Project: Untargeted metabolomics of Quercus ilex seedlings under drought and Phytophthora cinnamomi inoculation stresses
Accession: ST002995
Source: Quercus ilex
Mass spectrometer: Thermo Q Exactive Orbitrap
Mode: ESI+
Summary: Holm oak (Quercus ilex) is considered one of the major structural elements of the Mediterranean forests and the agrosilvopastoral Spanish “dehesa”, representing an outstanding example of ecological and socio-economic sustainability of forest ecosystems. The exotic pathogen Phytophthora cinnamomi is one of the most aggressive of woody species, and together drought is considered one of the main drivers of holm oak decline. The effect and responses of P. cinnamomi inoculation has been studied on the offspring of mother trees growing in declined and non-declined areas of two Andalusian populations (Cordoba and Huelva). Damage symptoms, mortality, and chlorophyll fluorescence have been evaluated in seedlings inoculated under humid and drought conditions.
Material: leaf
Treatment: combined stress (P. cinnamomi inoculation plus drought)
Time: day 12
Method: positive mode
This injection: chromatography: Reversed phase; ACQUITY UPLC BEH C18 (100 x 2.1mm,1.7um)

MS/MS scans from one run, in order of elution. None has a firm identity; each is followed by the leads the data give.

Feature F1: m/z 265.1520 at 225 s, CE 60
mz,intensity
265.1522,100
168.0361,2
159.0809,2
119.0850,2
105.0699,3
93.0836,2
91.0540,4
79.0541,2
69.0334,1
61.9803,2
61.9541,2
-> C12H22N2NaO3+; most likely C12H22N2O3 as [M+Na]+. No structure assigned. Another ion of the same compound would help confirm this.
Peak formulas, by exact mass: m/z 265.1522 C12H22N2NaO3+ precursor; m/z 159.0809 C11H11O+; m/z 119.0850 C9H11+; m/z 105.0699 C8H9+; m/z 91.0540 C7H7+; m/z 79.0541 C6H7+; m/z 69.0334 C4H5O+

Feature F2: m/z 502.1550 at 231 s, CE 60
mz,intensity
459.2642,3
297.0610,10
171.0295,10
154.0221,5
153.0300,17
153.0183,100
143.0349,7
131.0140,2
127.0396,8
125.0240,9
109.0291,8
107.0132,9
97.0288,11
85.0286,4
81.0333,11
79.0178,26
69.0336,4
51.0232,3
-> [M+NH4]+ of C21H24O13; a weak lead is COc1cc(O)cc(OC)c1OC1OC(COC(=O)c2cc(O)c(O)c(O)c2)C(O)C(O)C1O or something close to it.
Peak formulas, by exact mass: m/z 297.0610 C13H13O8+; m/z 171.0295 C7H7O5+; m/z 153.0183 C7H5O4+; m/z 127.0396 C6H7O3+; m/z 125.0240 C6H5O3+; m/z 109.0291 C6H5O2+; m/z 97.0288 C5H5O2+; m/z 85.0286 C4H5O2+; m/z 81.0333 C5H5O+; m/z 79.0178 C5H3O+; m/z 69.0336 C4H5O+

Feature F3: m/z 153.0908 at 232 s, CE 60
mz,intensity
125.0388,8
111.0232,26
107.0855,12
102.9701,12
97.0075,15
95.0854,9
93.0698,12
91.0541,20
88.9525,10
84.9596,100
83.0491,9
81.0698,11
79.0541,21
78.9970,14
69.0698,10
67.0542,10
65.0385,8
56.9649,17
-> Ion formula C9H13O2+; adduct and structure open. Some main peaks are unassigned, so the spectrum may be mixed.

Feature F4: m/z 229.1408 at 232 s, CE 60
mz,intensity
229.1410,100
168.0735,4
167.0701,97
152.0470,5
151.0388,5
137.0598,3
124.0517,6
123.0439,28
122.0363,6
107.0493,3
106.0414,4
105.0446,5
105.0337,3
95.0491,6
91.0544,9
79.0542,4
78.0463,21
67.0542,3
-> By mass alone: 105.0446 C6H5N2+.

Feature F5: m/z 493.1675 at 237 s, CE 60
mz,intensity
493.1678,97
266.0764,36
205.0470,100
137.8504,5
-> Best ion formula, uncertain: C22H30NaO11+.
Peak formulas, by exact mass: m/z 493.1678 C22H30NaO11+ precursor; m/z 266.0764 C11H15NaO6+•; m/z 205.0470 C9H10NaO4+

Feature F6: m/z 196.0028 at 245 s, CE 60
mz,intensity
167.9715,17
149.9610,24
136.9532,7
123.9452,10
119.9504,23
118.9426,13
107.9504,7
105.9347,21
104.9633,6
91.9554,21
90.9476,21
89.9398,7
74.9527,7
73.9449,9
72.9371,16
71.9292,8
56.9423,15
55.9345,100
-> Reads as inorganic or metal-containing ion.

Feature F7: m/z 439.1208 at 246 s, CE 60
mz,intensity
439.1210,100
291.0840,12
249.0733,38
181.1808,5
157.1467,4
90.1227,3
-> Best ion formula, uncertain: C18H24NaO11+.
Peak formulas, by exact mass: m/z 439.1210 C18H24NaO11+ precursor; m/z 291.0840 C13H16NaO6+; m/z 249.0733 C11H14NaO5+

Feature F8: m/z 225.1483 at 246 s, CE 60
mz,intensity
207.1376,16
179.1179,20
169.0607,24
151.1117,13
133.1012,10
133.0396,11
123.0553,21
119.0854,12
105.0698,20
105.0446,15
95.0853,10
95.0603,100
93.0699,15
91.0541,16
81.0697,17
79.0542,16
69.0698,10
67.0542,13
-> C13H21O3+; most likely C13H20O3 as [M+H]+. No structure assigned.

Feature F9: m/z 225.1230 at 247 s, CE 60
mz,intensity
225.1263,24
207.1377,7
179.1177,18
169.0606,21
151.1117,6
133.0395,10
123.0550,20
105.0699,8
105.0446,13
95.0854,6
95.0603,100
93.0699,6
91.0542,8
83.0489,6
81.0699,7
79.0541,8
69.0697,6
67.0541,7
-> C11H17N2O3+; most likely C11H16N2O3 as [M+H]+. No structure assigned. The spectrum may be mixed.
Peak formulas, by exact mass: m/z 179.1177 C10H15N2O+ (loss of CH2O2); m/z 169.0606 C7H9N2O3+ (loss of C4H8); m/z 151.1117 C10H15O+ (loss of CH2N2O2); m/z 123.0550 C6H7N2O+; m/z 105.0699 C8H9+; m/z 105.0446 C6H5N2+; m/z 95.0854 C7H11+; m/z 95.0603 C5H7N2+; m/z 93.0699 C7H9+; m/z 91.0542 C7H7+; m/z 83.0489 C5H7O+; m/z 81.0699 C6H9+; m/z 79.0541 C6H7+; m/z 69.0697 C5H9+; m/z 67.0541 C5H7+

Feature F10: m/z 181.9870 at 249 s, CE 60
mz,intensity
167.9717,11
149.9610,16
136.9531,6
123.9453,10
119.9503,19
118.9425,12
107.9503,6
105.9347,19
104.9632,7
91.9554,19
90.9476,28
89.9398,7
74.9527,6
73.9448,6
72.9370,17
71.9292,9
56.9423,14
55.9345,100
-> Reads as inorganic or metal-containing ion. The spectrum may be mixed.

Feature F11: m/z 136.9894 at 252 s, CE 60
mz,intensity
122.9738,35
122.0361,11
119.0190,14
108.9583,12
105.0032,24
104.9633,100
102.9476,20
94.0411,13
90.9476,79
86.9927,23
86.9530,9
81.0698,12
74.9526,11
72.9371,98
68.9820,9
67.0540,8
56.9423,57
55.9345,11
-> Reads as inorganic or metal-containing ion.

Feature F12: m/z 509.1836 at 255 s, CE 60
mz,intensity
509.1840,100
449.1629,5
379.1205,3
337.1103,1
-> Best ion formula, uncertain: C19H34NaO14+.
Peak formulas, by exact mass: m/z 509.1840 C19H34NaO14+ precursor; m/z 449.1629 C17H30NaO12+ (loss of C2H4O2); m/z 379.1205 C13H24NaO11+; m/z 337.1103 C11H22NaO10+

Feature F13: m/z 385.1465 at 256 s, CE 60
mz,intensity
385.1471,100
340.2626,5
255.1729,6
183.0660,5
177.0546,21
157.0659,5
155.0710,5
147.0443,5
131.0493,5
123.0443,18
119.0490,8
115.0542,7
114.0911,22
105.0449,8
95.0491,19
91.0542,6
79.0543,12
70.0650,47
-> By mass alone: 123.0443 C7H7O2+, 115.0542 C9H7+, 114.0911 C6H12NO+, 105.0449 C6H5N2+, 95.0491 C6H7O+, 91.0542 C7H7+, 79.0543 C6H7+, 70.0650 C4H8N+. Often a marker: 70.0650 (proline immonium); isomers are possible. Tentative formulas, best first: C14H21N6O7+ 0.18.

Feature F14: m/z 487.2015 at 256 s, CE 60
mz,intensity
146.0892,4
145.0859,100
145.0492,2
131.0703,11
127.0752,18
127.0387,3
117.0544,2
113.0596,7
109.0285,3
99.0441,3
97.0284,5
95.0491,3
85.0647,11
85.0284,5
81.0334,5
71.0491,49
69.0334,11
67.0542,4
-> C19H35O14+; most likely C19H34O14 as [M+H]+. No structure assigned.
Peak formulas, by exact mass: m/z 145.0859 C7H13O3+; m/z 131.0703 C6H11O3+; m/z 127.0752 C7H11O2+; m/z 113.0596 C6H9O2+; m/z 97.0284 C5H5O2+; m/z 85.0647 C5H9O+; m/z 85.0284 C4H5O2+; m/z 81.0334 C5H5O+; m/z 71.0491 C4H7O+; m/z 69.0334 C4H5O+

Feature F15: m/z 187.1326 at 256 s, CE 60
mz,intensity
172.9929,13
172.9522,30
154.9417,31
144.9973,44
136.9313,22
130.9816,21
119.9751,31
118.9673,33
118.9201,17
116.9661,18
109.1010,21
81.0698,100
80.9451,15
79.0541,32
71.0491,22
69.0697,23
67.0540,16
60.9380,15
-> C10H19O3+; most likely C10H18O3 as [M+H]+. No structure assigned. Some main peaks are unassigned, so the spectrum may be mixed.

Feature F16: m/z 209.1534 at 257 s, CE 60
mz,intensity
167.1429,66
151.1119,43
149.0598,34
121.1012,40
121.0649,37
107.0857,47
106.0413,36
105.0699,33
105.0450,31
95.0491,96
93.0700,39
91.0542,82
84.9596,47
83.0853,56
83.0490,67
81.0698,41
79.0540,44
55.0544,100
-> C13H21O2+; most likely C13H20O2 as [M+H]+. No structure assigned.
Peak formulas, by exact mass: m/z 167.1429 C11H19O+ (loss of C2H2O); m/z 151.1119 C10H15O+ (loss of C3H6O); m/z 121.1012 C9H13+ (loss of C4H8O2); m/z 121.0649 C8H9O+ (loss of C5H12O); m/z 107.0857 C8H11+; m/z 106.0413 C7H6O+•; m/z 105.0699 C8H9+; m/z 95.0491 C6H7O+; m/z 93.0700 C7H9+; m/z 91.0542 C7H7+; m/z 83.0853 C6H11+; m/z 83.0490 C5H7O+; m/z 81.0698 C6H9+; m/z 79.0540 C6H7+; m/z 55.0544 C4H7+
Structure candidates for C13H20O2 [M+H]+, most likely first: CC(=O)C=CC12OC1(C)CCCC2(C)C 0.11; 8-(3,3-dimethyloxiran-2-yl)-6-methylocta-3,5-dien-2-one, CC(=O)C=CC=C(C)CCC1OC1(C)C 0.03; something else 0.86

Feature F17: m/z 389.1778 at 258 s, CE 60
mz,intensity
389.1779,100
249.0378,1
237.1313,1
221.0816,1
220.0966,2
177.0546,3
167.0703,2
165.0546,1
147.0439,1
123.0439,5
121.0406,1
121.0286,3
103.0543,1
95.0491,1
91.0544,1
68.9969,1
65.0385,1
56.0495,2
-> Best ion formula, uncertain: C16H30NaO9+. Another ion of the same compound would help confirm this.
Peak formulas, by exact mass: m/z 389.1779 C16H30NaO9+ precursor; m/z 177.0546 C10H9O3+; m/z 167.0703 C9H11O3+; m/z 165.0546 C9H9O3+; m/z 147.0439 C9H7O2+; m/z 123.0439 C7H7O2+; m/z 121.0286 C7H5O2+; m/z 103.0543 C8H7+; m/z 95.0491 C6H7O+; m/z 91.0544 C7H7+; m/z 68.9969 C3HO2+; m/z 65.0385 C5H5+

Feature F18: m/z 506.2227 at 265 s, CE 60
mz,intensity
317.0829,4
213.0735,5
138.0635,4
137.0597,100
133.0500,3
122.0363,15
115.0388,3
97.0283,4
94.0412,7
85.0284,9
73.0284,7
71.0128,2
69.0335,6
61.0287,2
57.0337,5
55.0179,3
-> Best ion formula, uncertain: C22H36NO12+.
Peak formulas, by exact mass: m/z 137.0597 C8H9O2+; m/z 122.0363 C7H6O2+•; m/z 97.0283 C5H5O2+; m/z 85.0284 C4H5O2+; m/z 73.0284 C3H5O2+; m/z 69.0335 C4H5O+; m/z 57.0337 C3H5O+

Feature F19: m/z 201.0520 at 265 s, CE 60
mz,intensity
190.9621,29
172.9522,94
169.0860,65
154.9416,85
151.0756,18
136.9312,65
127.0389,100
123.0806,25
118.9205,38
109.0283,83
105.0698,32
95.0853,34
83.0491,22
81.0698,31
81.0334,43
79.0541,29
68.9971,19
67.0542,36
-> Ion formula C10H10NaO3+; adduct and structure open. Another ion of the same compound would help confirm this. Some main peaks are unassigned, so the spectrum may be mixed.

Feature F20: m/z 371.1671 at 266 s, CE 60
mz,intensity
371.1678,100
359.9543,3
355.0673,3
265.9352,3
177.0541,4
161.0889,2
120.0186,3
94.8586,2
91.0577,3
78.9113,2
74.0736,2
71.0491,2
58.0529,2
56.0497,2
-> Best ion formula, uncertain: C16H28NaO8+. This scan alone may not settle the call.

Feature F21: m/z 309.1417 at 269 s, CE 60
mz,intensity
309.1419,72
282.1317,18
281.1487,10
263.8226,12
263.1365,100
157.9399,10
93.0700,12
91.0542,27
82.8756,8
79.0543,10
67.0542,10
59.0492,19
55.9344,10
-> Losses from the precursor: HCN to 282.1317, CH2O2 to 263.1365. By mass alone: 93.0700 C7H9+, 91.0542 C7H7+, 79.0543 C6H7+, 67.0542 C5H7+, 59.0492 C3H7O+. Often a marker: 91.0542 (benzyl or tropylium); isomers are possible. Tentative formulas, best first: C13H22N2NaO5+ 0.25.

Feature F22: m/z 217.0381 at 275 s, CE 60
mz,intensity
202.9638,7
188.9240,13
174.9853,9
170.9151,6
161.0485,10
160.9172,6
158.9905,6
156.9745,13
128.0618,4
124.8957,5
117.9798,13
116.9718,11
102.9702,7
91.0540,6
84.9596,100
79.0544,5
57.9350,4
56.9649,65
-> Reads as inorganic or metal-containing ion.

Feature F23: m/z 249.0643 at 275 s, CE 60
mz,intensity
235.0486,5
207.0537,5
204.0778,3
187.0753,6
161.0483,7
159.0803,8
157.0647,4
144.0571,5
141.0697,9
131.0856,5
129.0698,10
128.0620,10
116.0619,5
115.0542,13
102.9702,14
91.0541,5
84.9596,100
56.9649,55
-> By mass alone: 141.0697 C11H9+, 129.0698 C10H9+, 115.0542 C9H7+, 91.0541 C7H7+. The spectrum may be mixed.

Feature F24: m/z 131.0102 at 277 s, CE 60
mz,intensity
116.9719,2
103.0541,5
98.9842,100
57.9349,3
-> Reads as inorganic or metal-containing ion. The spectrum may be mixed.

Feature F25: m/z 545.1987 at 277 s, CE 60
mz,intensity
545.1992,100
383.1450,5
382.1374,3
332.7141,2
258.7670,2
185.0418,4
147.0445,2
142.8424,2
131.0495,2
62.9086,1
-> Best ion formula, uncertain: C26H34NaO11+.
